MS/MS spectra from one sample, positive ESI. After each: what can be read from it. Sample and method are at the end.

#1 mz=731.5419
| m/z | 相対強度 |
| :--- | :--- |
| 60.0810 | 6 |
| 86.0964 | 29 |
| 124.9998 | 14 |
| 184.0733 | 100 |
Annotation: Ion formula C40H77NO8P+; adduct and structure open. Likely class: Glycerophospholipids. The selected precursor is its M+1 isotope peak. (p = 0.98). Observed at 197 s.

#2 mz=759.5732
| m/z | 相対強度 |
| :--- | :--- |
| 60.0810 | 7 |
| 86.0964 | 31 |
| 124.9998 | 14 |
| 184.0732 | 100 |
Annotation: Lipid PC 34:2 (C42H80NO8P, [M+H]+); chains and positions are not fixed. The selected precursor is its M+1 isotope peak. (p = 0.92). Observed at 196 s.

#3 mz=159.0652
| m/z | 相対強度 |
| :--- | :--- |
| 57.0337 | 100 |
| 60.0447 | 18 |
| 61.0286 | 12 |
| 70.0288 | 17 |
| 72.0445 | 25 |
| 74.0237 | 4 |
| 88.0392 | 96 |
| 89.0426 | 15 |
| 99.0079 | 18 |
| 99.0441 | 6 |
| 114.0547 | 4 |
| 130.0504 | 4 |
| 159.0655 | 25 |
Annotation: Best ion formula, uncertain: C7H11O4+. Observed at 199 s.

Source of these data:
Organism or sample type: Mus musculus
Study design: Study of how hypoxia-inducible factor 1 mediated protection against oxygen-induced retinopathy in newborn mice involves serine and 1-carbon metabolism. Untargeted metabolite profiling compares mice given a hypoxia mimetic with controls, in plasma and retina.
Preparation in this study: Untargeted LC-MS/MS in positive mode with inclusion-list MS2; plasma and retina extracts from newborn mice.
Material: retina
Method: positive mode LC-MS/MS
Dataset: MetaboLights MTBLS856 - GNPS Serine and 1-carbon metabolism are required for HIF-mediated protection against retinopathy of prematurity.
